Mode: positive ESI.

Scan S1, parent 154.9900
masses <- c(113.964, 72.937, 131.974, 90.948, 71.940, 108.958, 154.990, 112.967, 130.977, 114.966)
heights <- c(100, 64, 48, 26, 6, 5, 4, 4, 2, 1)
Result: Likely inorganic or metal-containing ion. Confidence 0.80. It comes off at 11.8 min.

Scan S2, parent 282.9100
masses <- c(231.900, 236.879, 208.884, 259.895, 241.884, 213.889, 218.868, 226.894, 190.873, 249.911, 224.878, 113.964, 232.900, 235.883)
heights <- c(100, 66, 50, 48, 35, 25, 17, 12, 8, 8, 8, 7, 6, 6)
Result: Likely inorganic or metal-containing ion. Confidence 0.80. It comes off at 11.8 min.

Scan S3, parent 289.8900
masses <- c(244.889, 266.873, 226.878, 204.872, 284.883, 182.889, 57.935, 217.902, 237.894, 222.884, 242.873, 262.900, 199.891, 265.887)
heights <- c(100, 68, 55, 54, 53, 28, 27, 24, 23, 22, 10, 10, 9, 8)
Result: Likely inorganic or metal-containing ion. Confidence 0.80. It comes off at 11.9 min.

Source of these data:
Organism or sample type: Mus musculus
Acquired on: Q Exactive
Method: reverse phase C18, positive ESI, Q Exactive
Extract: methanol-water (1:1)
Dataset: ABX 3D Mouse Plates 1-16
Keywords: 3DMouse
MassIVE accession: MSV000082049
